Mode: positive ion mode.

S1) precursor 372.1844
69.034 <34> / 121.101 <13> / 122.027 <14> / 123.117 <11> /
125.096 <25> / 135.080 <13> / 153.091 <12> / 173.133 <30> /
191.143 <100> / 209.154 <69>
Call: Likely formula C18H29NO5S ([M+H]+, ion C18H30NO5S+). Class: Carboxylic acids and derivatives. It comes off at 175 s.
Peaks: m/z 69.034 C4H5O+; m/z 121.101 C9H13+; m/z 122.027 C3H8NO2S+; m/z 123.117 C9H15+; m/z 125.096 C8H13O+; m/z 135.080 C9H11O+; m/z 153.091 C9H13O2+; m/z 173.133 C13H17+; m/z 191.143 C13H19O+; m/z 209.154 C13H21O2+

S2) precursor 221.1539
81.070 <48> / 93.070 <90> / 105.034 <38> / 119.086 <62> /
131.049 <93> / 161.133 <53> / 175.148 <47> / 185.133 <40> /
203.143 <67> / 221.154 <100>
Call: The ion is C14H21O2+. It comes off at 176 s.
Peaks: m/z 81.070 C6H9+; m/z 93.070 C7H9+; m/z 105.034 C7H5O+; m/z 119.086 C9H11+; m/z 161.133 C12H17+; m/z 175.148 C13H19+; m/z 185.133 C14H17+; m/z 203.143 C14H19O+; m/z 221.154 precursor

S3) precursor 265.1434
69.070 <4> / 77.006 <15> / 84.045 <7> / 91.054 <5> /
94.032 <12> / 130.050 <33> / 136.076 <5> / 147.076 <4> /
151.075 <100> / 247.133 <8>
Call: [M+H]+ of C15H20O4; a weak lead is Gamma-CEHC, Cc1c(O)cc2c(c1C)OC(C)(CCC(=O)O)CC2 or something close to it. It comes off at 177 s.
Peaks: m/z 69.070 C5H9+; m/z 91.054 C7H7+; m/z 151.075 C9H11O2+; m/z 247.133 C15H19O3+
Ranked candidates for C15H20O4 [M+H]+: Gamma-CEHC, Cc1c(O)cc2c(c1C)OC(C)(CCC(=O)O)CC2 (0.30); Cc1cc(O)c(C)c2c1OC(C)(CCC(=O)O)CC2 (0.09); none of these (0.61)

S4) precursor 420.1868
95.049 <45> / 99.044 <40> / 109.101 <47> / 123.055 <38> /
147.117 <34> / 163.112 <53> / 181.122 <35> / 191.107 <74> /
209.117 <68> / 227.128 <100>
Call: Likely formula C18H26O10 ([M+NH4]+, ion C18H30NO10+). A better scan would help confirm this. It comes off at 177 s.
Peaks: m/z 95.049 C6H7O+; m/z 99.044 C5H7O2+; m/z 109.101 C8H13+; m/z 147.117 C11H15+; m/z 163.112 C11H15O+; m/z 181.122 C11H17O2+; m/z 191.107 C12H15O2+; m/z 209.117 C12H17O3+; m/z 227.128 C12H19O4+

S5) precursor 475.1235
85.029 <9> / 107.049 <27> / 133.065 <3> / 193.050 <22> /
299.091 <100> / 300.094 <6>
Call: Likely formula C23H22O11 ([M+H]+, ion C23H23O11+). It comes off at 177 s.
Peaks: m/z 85.029 C4H5O2+; m/z 107.049 C7H7O+; m/z 193.050 C10H9O4+; m/z 299.091 C17H15O5+

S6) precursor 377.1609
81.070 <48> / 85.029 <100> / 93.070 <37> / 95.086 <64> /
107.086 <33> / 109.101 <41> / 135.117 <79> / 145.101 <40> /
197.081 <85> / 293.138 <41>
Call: Ion formula probably C20H25O7+. A better scan would help confirm this. It comes off at 177 s.
Peaks: m/z 81.070 C6H9+; m/z 85.029 C4H5O2+; m/z 93.070 C7H9+; m/z 95.086 C7H11+; m/z 107.086 C8H11+; m/z 109.101 C8H13+; m/z 135.117 C10H15+; m/z 145.101 C11H13+; m/z 197.081 C10H13O4+; m/z 293.138 C16H21O5+

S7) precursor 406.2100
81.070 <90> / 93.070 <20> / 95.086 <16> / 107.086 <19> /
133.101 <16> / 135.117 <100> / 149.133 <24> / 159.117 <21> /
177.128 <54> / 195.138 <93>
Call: Low-mass fragments fit 159.117 C12H15+, 149.133 C11H17+, 135.117 C10H15+, 133.101 C10H13+, 107.086 C8H11+, 95.086 C7H11+, 93.070 C7H9+, 81.070 C6H9+. It comes off at 178 s.

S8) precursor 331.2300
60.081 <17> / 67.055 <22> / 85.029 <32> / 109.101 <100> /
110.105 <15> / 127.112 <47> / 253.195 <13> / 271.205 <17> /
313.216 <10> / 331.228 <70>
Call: Low-mass fragments fit 127.112 C8H15O+, 109.101 C8H13+, 85.029 C4H5O2+, 67.055 C5H7+, 60.081 C3H10N+. It comes off at 178 s.

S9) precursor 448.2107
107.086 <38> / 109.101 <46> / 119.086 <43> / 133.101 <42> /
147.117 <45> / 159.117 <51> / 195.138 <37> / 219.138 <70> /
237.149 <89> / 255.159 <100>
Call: Low-mass fragments fit 159.117 C12H15+, 147.117 C11H15+, 133.101 C10H13+, 119.086 C9H11+, 109.101 C8H13+, 107.086 C8H11+. Ranked ion formulas (unconfirmed): C19H34N3O7S+ (100% of fragment height); C27H30NO5+ (100% of fragment height). It comes off at 179 s.

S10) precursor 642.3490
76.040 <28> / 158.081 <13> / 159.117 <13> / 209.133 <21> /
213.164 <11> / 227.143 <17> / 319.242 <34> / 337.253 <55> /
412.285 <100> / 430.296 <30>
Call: [M+H]+ of C32H51NO12; a weak lead is CC(CCC(=O)NCC(=O)O)C1CCC2C3C(O)CC4CC(OC5OC(C(=O)O)C(O)C(O)C5O)CCC4(C)C3CC(O)C12C or something close to it. Class: Steroids and steroid derivatives. It comes off at 179 s.
Peaks: m/z 76.040 C2H6NO2+; m/z 158.081 C7H12NO3+; m/z 159.117 C12H15+; m/z 209.133 C16H17+; m/z 213.164 C16H21+; m/z 227.143 C16H19O+; m/z 319.242 C24H31+; m/z 337.253 C24H33O+; m/z 412.285 C26H38NO3+; m/z 430.296 C26H40NO4+
Ranked candidates for C32H51NO12 [M+H]+: CC(CCC(=O)NCC(=O)O)C1CCC2C3C(O)CC4CC(OC5OC(C(=O)O)C(O)C(O)C5O)CCC4(C)C3CC(O)C12C (0.13); CC(CCC(=O)NCC(=O)O)C1CCC2C3CCC4CC(OC5OC(C(=O)O)C(O)C(O)C5O)CC(O)C4(C)C3CC(O)C12C (0.04); CC(CCC(=O)NCC(=O)O)C1CCC2C3C(O)CC4CC(O)CCC4(C)C3CC(OC3OC(C(=O)O)C(O)C(O)C3O)C12C (in silico) (0.03); none of these (0.80)

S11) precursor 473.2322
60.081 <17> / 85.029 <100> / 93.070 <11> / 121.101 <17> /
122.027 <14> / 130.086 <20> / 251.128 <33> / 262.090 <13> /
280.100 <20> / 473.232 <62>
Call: Ion formula probably C22H37N2O7S+. It comes off at 179 s.
Peaks: m/z 60.081 C3H10N+; m/z 85.029 C4H5O2+; m/z 93.070 C7H9+; m/z 121.101 C9H13+; m/z 122.027 C3H8NO2S+; m/z 130.086 C6H12NO2+; m/z 251.128 C14H19O4+; m/z 280.100 C14H18NO3S+; m/z 473.232 precursor
Ranked candidates for C22H36N2O7S [M+H]+: CCC=CCC=CC(CC(=O)OC(CC(=O)[O-])C[N+](C)(C)C)SCC(NC(C)=O)C(=O)O (in silico) (0.13); none of these (0.87)

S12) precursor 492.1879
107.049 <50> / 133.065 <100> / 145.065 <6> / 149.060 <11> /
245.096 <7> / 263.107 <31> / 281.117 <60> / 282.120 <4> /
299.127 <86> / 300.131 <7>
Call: [M+NH4]+ of C24H26O10; a weak lead is Enterolactone 3''-glucuronide, O=C1OCC(Cc2cccc(OC3OC(C(=O)O)C(O)C(O)C3O)c2)C1Cc1cccc(O)c1 or something close to it. Class: Lignan glycosides. It comes off at 180 s.
Peaks: m/z 107.049 C7H7O+; m/z 133.065 C9H9O+; m/z 145.065 C10H9O+; m/z 149.060 C9H9O2+; m/z 245.096 C18H13O+; m/z 263.107 C18H15O2+; m/z 281.117 C18H17O3+; m/z 299.127 C18H19O4+
Ranked candidates for C24H26O10 [M+NH4]+: Enterolactone 3''-glucuronide, O=C1OCC(Cc2cccc(OC3OC(C(=O)O)C(O)C(O)C3O)c2)C1Cc1cccc(O)c1 (0.26); Enterolactone 3'-glucuronide, O=C1OCC(Cc2cccc(O)c2)C1Cc1cccc(OC2OC(C(=O)O)C(O)C(O)C2O)c1 (0.24); none of these (0.50)

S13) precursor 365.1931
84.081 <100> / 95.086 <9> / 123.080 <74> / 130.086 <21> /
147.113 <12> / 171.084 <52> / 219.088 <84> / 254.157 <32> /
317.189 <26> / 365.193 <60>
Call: Precursor loses CH4S to 317.189. Ranked ion formulas (unconfirmed): C16H33N2O3S2+ (92% of fragment height); C16H25N6O4+ (78% of fragment height). The first would be C16H32N2O3S2 as [M+H]+. If C16H33N2O3S2+: main product ions: 317.189 C15H29N2O3S+, 254.157 C14H24NOS+, 219.088 C10H19OS2+, 171.084 C9H15OS+, 147.113 C6H15N2O2+, 130.086 C6H12NO2+, 123.080 C8H11O+, 95.086 C7H11+, 84.081 C5H10N+. It comes off at 180 s.

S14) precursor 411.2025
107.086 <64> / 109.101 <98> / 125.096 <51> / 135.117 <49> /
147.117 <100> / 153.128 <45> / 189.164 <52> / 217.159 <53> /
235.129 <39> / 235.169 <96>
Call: Ion formula probably C21H31O8+. It comes off at 180 s.
Peaks: m/z 107.086 C8H11+; m/z 109.101 C8H13+; m/z 125.096 C8H13O+; m/z 135.117 C10H15+; m/z 147.117 C11H15+; m/z 153.128 C10H17O+; m/z 189.164 C14H21+; m/z 217.159 C15H21O+; m/z 235.169 C15H23O2+

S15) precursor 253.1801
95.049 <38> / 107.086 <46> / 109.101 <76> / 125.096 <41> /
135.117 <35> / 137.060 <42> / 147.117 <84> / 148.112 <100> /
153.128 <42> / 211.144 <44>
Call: Low-mass fragments fit 153.128 C10H17O+, 147.117 C11H15+, 135.117 C10H15+, 125.096 C8H13O+, 109.101 C8H13+, 107.086 C8H11+, 95.049 C6H7O+. It comes off at 181 s.

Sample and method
Organism: Homo sapiens
Acquired on: Q Exactive
Preparation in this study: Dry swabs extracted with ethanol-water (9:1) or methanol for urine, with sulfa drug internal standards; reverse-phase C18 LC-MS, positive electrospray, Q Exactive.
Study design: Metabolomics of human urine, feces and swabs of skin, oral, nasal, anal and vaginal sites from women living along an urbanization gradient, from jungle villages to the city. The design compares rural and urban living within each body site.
Clinical group: healthy
Method: C18 positive ESI, Q Exactive
Extract: methanol
Material: urine
Study: Amerindians UrbanizationGradient
